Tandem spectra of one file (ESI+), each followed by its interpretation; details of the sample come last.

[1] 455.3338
52.0159 <33>, 66.0377 <37>, 101.8585 <31>, 115.0367 <363> "C3H8NaO3+", 455.3336 <999> "C24H48NaO6+ (precursor)"
-> Ion formula probably C24H48NaO6+. It comes off at 7.0 min.

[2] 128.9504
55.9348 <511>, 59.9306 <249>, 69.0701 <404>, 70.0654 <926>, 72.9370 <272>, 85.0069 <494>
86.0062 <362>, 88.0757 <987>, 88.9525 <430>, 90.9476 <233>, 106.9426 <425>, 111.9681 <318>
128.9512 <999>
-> Reads as iron adduct ion (FeC2H3NO2+). A better scan would help confirm this. It comes off at 7.1 min.

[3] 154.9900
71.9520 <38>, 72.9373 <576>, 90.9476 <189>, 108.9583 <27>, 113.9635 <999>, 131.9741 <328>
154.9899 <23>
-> Likely inorganic or metal-containing ion. It comes off at 7.2 min.

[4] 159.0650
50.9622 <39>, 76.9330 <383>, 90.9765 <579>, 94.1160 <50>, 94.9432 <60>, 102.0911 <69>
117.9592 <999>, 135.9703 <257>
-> Likely inorganic or metal-containing ion. It comes off at 7.1 min.

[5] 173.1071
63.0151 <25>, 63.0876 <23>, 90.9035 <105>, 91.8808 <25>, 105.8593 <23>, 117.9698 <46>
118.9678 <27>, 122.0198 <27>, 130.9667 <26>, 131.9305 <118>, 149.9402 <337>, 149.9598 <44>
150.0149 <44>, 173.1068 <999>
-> Likely inorganic or metal-containing ion. It comes off at 7.2 min.

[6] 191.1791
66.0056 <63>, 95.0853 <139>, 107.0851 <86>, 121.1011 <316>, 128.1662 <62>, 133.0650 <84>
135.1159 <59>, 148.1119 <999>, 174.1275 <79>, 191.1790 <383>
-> The ion is C14H23+. A better scan would help confirm this. It comes off at 7.0 min.

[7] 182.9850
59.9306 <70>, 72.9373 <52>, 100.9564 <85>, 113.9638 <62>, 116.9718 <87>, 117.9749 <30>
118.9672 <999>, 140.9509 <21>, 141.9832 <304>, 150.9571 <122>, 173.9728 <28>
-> Likely inorganic or metal-containing ion. It comes off at 7.1 min.

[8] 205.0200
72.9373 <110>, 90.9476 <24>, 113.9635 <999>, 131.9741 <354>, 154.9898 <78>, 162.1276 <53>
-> Likely inorganic or metal-containing ion. It comes off at 7.1 min.

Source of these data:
Organism or sample type: Rattus
Instrument: Q Exactive
Preparation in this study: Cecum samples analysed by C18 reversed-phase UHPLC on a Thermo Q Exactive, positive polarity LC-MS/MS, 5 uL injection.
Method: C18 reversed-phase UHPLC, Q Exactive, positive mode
Material: cecum
Dataset: SEED - Rat Cecum
